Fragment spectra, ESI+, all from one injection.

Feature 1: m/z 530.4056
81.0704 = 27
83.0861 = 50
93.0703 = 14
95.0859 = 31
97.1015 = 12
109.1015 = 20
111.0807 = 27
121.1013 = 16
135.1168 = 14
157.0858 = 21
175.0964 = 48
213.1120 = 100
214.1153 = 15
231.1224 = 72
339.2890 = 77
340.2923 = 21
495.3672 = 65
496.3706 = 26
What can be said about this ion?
Tentative composition C29H56NO7+. RT = 345 s.
Peak formulas, by exact mass: 495.3672 C29H51O6+ loss of H2O + NH3; 339.2890 C21H39O3+ loss of C8H17NO4; 231.1224 C11H19O5+; 213.1120 C11H17O4+; 175.0964 C8H15O4+; 157.0858 C8H13O3+; 111.0807 C7H11O+; 109.1015 C8H13+; 97.1015 C7H13+; 95.0859 C7H11+; 93.0703 C7H9+; 83.0861 C6H11+; 81.0704 C6H9+

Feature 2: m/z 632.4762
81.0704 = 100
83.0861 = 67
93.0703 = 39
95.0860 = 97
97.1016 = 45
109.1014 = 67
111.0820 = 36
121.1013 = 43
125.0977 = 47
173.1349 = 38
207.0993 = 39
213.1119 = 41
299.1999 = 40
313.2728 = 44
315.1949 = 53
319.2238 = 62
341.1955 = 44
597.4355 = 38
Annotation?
Fragments with one fitting formula: 109.1014 C8H13+, 97.1016 C7H13+, 95.0860 C7H11+, 93.0703 C7H9+, 83.0861 C6H11+, 81.0704 C6H9+. RT = 352 s

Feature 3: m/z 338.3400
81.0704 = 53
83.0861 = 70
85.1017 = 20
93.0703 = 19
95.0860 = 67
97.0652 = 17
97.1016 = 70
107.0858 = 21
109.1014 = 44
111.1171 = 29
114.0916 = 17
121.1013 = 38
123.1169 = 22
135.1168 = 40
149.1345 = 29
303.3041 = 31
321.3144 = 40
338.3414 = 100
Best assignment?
C22H44NO+; most likely C22H43NO as [M+H]+. No structure assigned. Class: Fatty Acyls. RT = 348 s.
Peak formulas, by exact mass: 338.3414 C22H44NO+ (precursor); 321.3144 C22H41O+ loss of NH3; 303.3041 C22H39+ loss of H2O + NH3; 123.1169 C9H15+; 114.0916 C6H12NO+; 111.1171 C8H15+; 109.1014 C8H13+; 107.0858 C8H11+; 97.1016 C7H13+; 97.0652 C6H9O+; 95.0860 C7H11+; 93.0703 C7H9+; 85.1017 C6H13+; 83.0861 C6H11+; 81.0704 C6H9+

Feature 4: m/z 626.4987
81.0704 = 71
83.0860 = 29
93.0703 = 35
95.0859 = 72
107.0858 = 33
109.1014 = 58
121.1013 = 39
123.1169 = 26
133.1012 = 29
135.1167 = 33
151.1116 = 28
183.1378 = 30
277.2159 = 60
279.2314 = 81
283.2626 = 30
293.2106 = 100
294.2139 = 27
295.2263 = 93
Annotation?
C36H68NO7+; most likely C36H64O7 as [M+NH4]+. No structure assigned. Class: Fatty Acyls. RT = 347 s.
Peak formulas, by exact mass: 295.2263 C18H31O3+; 293.2106 C18H29O3+; 283.2626 C18H35O2+; 279.2314 C18H31O2+; 277.2159 C18H29O2+; 183.1378 C11H19O2+; 151.1116 C10H15O+; 123.1169 C9H15+; 109.1014 C8H13+; 107.0858 C8H11+; 95.0859 C7H11+; 93.0703 C7H9+; 83.0860 C6H11+; 81.0704 C6H9+

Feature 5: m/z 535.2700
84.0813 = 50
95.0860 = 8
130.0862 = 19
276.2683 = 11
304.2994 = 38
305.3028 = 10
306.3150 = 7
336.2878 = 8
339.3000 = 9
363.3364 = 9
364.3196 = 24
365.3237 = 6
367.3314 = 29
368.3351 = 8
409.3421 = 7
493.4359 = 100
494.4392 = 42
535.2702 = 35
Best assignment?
Fragments with one fitting formula: 95.0860 C7H11+, 84.0813 C5H10N+. Possible markers: 84.0813 (lysine or pipecolate immonium). RT = 351 s

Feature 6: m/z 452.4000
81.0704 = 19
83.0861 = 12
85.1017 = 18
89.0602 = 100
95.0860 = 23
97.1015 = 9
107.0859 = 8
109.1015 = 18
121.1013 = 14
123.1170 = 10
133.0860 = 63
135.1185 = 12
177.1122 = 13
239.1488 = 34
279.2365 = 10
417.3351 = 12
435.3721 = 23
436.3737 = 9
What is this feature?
Fragments with one fitting formula: 123.1170 C9H15+, 109.1015 C8H13+, 107.0859 C8H11+, 97.1015 C7H13+, 95.0860 C7H11+, 89.0602 C4H9O2+, 85.1017 C6H13+, 83.0861 C6H11+, 81.0704 C6H9+. Possible markers: 89.0602 (polyethylene glycol unit). RT = 343 s

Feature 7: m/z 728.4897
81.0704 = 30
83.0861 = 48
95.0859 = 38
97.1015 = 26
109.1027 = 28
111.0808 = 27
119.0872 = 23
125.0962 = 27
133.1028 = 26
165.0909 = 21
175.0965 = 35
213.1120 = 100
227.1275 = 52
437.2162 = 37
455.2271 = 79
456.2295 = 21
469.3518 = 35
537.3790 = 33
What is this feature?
Fragments with one fitting formula: 97.1015 C7H13+, 95.0859 C7H11+, 83.0861 C6H11+, 81.0704 C6H9+. RT = 350 s

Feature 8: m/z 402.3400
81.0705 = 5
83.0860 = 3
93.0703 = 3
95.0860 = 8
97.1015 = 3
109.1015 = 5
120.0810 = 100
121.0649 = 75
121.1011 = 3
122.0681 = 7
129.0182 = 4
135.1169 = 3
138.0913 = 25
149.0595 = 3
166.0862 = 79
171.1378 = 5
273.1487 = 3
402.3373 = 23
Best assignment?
A weak lead: FA 18:1 amide of tyramine, C26H43NO2, [M+H]+. RT = 343 s.
Peak formulas, by exact mass: 402.3373 C26H44NO2+ (precursor); 171.1378 C10H19O2+; 166.0862 C9H12NO2+; 138.0913 C8H12NO+; 121.0649 C8H9O+; 120.0810 C8H10N+; 109.1015 C8H13+; 95.0860 C7H11+; 81.0705 C6H9+

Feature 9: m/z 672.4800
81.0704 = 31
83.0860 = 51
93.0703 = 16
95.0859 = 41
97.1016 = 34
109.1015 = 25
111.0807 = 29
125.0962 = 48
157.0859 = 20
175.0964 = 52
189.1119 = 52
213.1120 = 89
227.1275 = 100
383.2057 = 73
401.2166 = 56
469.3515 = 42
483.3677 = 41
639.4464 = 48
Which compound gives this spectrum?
Candidate ion formulas, none certain: C40H66NO7+ 0.13. Fragments with one fitting formula: 109.1015 C8H13+, 97.1016 C7H13+, 95.0859 C7H11+, 93.0703 C7H9+, 83.0860 C6H11+, 81.0704 C6H9+. RT = 350 s

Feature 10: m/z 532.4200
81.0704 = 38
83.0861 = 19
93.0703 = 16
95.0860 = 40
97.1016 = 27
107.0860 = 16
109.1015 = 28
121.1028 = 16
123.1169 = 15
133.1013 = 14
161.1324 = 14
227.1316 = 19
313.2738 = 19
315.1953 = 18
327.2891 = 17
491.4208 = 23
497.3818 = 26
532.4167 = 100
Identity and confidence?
Tentative composition C27H59NNaO7+. This ion alone may not settle the call. RT = 351 s.
Peak formulas, by exact mass: 532.4167 C27H59NNaO7+ (precursor); 161.1324 C12H17+; 123.1169 C9H15+; 109.1015 C8H13+; 107.0860 C8H11+; 97.1016 C7H13+; 95.0860 C7H11+; 93.0703 C7H9+; 83.0861 C6H11+; 81.0704 C6H9+

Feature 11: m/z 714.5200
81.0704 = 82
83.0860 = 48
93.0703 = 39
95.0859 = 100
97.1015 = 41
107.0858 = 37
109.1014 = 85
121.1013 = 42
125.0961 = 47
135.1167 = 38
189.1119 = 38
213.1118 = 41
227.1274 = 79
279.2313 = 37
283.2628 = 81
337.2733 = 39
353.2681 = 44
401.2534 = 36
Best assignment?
Tentative composition C39H72NO10+. RT = 346 s.
Peak formulas, by exact mass: 401.2534 C21H37O7+; 353.2681 C21H37O4+; 337.2733 C21H37O3+; 283.2628 C18H35O2+; 279.2313 C18H31O2+; 227.1274 C12H19O4+; 213.1118 C11H17O4+; 189.1119 C9H17O4+; 125.0961 C8H13O+; 109.1014 C8H13+; 107.0858 C8H11+; 97.1015 C7H13+; 95.0859 C7H11+; 93.0703 C7H9+; 83.0860 C6H11+; 81.0704 C6H9+

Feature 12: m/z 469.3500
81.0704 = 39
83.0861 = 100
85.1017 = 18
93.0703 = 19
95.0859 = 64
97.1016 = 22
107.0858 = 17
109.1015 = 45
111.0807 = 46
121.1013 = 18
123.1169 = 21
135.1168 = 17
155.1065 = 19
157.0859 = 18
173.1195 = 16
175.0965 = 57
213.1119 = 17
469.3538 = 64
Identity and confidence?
Tentative composition C27H49O6+. RT = 344 s.
Peak formulas, by exact mass: 469.3538 C27H49O6+ (precursor); 213.1119 C11H17O4+; 175.0965 C8H15O4+; 157.0859 C8H13O3+; 155.1065 C9H15O2+; 123.1169 C9H15+; 111.0807 C7H11O+; 109.1015 C8H13+; 107.0858 C8H11+; 97.1016 C7H13+; 95.0859 C7H11+; 93.0703 C7H9+; 85.1017 C6H13+; 83.0861 C6H11+; 81.0704 C6H9+

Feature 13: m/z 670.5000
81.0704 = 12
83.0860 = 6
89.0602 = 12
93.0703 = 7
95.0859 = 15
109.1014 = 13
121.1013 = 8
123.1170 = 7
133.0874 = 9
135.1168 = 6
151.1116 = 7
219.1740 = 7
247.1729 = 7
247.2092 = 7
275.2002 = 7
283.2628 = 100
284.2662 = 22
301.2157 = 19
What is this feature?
Fragments with one fitting formula: 123.1170 C9H15+, 109.1014 C8H13+, 95.0859 C7H11+, 93.0703 C7H9+, 89.0602 C4H9O2+, 83.0860 C6H11+, 81.0704 C6H9+. RT = 345 s

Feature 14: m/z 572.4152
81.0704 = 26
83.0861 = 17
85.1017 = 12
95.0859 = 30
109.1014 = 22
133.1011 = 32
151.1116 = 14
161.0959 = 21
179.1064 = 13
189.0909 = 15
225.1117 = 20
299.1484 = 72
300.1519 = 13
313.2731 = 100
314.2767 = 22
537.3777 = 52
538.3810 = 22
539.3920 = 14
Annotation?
Tentative composition C31H58NO8+. RT = 346 s.
Peak formulas, by exact mass: 537.3777 C31H53O7+ loss of H2O + NH3; 313.2731 C19H37O3+; 299.1484 C15H23O6+; 225.1117 C12H17O4+; 189.0909 C12H13O2+; 179.1064 C11H15O2+; 161.0959 C11H13O+; 151.1116 C10H15O+; 109.1014 C8H13+; 95.0859 C7H11+; 85.1017 C6H13+; 83.0861 C6H11+; 81.0704 C6H9+

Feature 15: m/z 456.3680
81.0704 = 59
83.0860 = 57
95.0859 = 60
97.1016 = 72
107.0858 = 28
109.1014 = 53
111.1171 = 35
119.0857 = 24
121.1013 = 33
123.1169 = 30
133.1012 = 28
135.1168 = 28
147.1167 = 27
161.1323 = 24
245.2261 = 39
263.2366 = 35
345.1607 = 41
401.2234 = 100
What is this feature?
Fragments with one fitting formula: 161.1323 C12H17+, 147.1167 C11H15+, 123.1169 C9H15+, 119.0857 C9H11+, 111.1171 C8H15+, 109.1014 C8H13+, 107.0858 C8H11+, 97.1016 C7H13+, 95.0859 C7H11+, 83.0860 C6H11+, 81.0704 C6H9+. RT = 349 s

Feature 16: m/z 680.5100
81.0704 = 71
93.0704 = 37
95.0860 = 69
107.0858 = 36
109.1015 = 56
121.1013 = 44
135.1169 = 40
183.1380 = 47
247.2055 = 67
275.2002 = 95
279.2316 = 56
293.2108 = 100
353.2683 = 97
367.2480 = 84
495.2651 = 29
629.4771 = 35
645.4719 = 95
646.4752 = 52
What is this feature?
Tentative composition C39H70NO8+. RT = 351 s.
Peak formulas, by exact mass: 645.4719 C39H65O7+ loss of H2O + NH3; 367.2480 C21H35O5+; 353.2683 C21H37O4+; 293.2108 C18H29O3+; 279.2316 C18H31O2+; 275.2002 C18H27O2+; 247.2055 C17H27O+; 183.1380 C11H19O2+; 109.1015 C8H13+; 107.0858 C8H11+; 95.0860 C7H11+; 93.0704 C7H9+; 81.0704 C6H9+

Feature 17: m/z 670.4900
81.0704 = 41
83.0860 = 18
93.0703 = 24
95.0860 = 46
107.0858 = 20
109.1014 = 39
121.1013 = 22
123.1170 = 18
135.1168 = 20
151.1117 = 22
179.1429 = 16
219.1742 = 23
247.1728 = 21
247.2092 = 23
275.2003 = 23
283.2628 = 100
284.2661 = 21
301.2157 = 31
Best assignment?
Fragments with one fitting formula: 123.1170 C9H15+, 109.1014 C8H13+, 107.0858 C8H11+, 95.0860 C7H11+, 93.0703 C7H9+, 83.0860 C6H11+, 81.0704 C6H9+. RT = 344 s

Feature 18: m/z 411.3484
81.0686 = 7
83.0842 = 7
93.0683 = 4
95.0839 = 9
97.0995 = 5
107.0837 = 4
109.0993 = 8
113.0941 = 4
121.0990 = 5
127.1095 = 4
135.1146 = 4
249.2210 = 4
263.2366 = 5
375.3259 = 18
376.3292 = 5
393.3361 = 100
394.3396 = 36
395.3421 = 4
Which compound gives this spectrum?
Tentative composition C25H47O4+. RT = 343 s.
Peak formulas, by exact mass: 393.3361 C25H45O3+ loss of H2O; 375.3259 C25H43O2+ loss of 2 H2O; 263.2366 C18H31O+ loss of C7H16O3

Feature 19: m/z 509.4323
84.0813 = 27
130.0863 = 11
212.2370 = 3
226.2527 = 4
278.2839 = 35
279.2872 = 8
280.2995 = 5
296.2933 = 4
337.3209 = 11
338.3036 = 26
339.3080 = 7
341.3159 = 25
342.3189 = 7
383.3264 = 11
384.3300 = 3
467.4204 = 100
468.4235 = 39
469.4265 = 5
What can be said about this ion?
Tentative composition C30H57N2O4+. RT = 351 s.
Peak formulas, by exact mass: 467.4204 C28H55N2O3+ loss of C2H2O; 383.3264 C22H43N2O3+ loss of C8H14O; 341.3159 C20H41N2O2+ loss of C10H16O2; 337.3209 C21H41N2O+ loss of C9H16O3; 280.2995 C19H38N+; 278.2839 C19H36N+; 130.0863 C6H12NO2+; 84.0813 C5H10N+

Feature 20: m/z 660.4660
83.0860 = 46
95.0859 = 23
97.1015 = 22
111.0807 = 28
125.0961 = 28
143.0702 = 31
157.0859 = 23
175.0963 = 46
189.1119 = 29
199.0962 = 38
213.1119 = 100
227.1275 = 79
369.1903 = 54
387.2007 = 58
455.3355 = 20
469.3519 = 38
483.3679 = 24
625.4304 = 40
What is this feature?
Tentative composition C35H66NO10+. RT = 349 s.
Peak formulas, by exact mass: 625.4304 C35H61O9+ loss of H2O + NH3; 483.3679 C28H51O6+ loss of C7H15NO4; 469.3519 C27H49O6+ loss of C8H17NO4; 455.3355 C26H47O6+; 387.2007 C19H31O8+; 227.1275 C12H19O4+; 213.1119 C11H17O4+; 199.0962 C10H15O4+; 189.1119 C9H17O4+; 175.0963 C8H15O4+; 157.0859 C8H13O3+; 143.0702 C7H11O3+; 125.0961 C8H13O+; 111.0807 C7H11O+; 97.1015 C7H13+; 95.0859 C7H11+; 83.0860 C6H11+

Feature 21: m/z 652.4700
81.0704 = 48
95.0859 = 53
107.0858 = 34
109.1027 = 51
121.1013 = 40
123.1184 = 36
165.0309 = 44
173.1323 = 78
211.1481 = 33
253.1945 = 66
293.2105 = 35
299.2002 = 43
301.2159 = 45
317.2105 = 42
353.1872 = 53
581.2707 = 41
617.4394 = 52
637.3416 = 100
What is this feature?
Fragments with one fitting formula: 173.1323 C13H17+, 107.0858 C8H11+, 95.0859 C7H11+, 81.0704 C6H9+. RT = 345 s

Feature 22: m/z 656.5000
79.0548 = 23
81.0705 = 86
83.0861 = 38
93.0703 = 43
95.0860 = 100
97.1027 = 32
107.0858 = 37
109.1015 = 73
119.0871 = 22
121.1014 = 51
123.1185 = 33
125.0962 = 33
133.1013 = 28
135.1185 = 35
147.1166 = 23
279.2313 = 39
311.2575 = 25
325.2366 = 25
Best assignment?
Candidate ion formulas, none certain: C39H66N3O5+ 0.10. Fragments with one fitting formula: 147.1166 C11H15+, 109.1015 C8H13+, 107.0858 C8H11+, 95.0860 C7H11+, 93.0703 C7H9+, 83.0861 C6H11+, 81.0705 C6H9+, 79.0548 C6H7+. RT = 344 s

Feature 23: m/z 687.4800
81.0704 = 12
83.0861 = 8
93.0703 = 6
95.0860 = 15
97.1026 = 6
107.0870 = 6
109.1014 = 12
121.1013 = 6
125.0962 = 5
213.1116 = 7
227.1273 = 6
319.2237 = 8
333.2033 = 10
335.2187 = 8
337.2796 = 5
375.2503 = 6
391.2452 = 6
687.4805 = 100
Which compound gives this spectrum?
Tentative composition C39H68NaO8+. RT = 349 s.
Peak formulas, by exact mass: 687.4805 C39H68NaO8+ (precursor); 391.2452 C21H36NaO5+; 375.2503 C21H36NaO4+; 335.2187 C18H32NaO4+; 333.2033 C18H30NaO4+; 319.2237 C18H32NaO3+; 213.1116 C11H17O4+; 125.0962 C8H13O+; 109.1014 C8H13+; 95.0860 C7H11+; 93.0703 C7H9+; 83.0861 C6H11+; 81.0704 C6H9+

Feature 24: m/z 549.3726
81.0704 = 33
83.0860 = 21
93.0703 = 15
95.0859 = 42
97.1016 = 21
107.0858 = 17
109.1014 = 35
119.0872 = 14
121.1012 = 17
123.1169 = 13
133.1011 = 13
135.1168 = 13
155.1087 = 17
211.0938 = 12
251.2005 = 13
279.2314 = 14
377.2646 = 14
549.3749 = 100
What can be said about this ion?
Candidate ion formulas, none certain: C27H53N2O9+ 0.14. Fragments with one fitting formula: 123.1169 C9H15+, 109.1014 C8H13+, 107.0858 C8H11+, 97.1016 C7H13+, 95.0859 C7H11+, 93.0703 C7H9+, 83.0860 C6H11+, 81.0704 C6H9+. RT = 348 s

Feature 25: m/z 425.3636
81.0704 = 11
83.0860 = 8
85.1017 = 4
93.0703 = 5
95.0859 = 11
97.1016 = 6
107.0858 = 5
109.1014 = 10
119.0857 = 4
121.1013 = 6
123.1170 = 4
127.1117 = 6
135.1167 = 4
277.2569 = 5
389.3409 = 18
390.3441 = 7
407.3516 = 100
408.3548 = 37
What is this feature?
Tentative composition C26H49O4+. RT = 347 s.
Peak formulas, by exact mass: 407.3516 C26H47O3+ loss of H2O; 389.3409 C26H45O2+ loss of 2 H2O; 127.1117 C8H15O+; 123.1170 C9H15+; 109.1014 C8H13+; 107.0858 C8H11+; 97.1016 C7H13+; 95.0859 C7H11+; 93.0703 C7H9+; 85.1017 C6H13+; 83.0860 C6H11+; 81.0704 C6H9+

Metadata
Source given for the study: Homo sapiens
Acquired on: Q Exactive
Study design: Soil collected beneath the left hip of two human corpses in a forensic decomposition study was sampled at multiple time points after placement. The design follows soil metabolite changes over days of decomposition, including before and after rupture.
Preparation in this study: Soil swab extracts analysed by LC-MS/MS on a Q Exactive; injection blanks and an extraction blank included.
This injection: setting: pine forest; time: 14 days since placement; treatment: corpse decomposition; health: post rupture; material: soil beneath corpse left hip
Dataset: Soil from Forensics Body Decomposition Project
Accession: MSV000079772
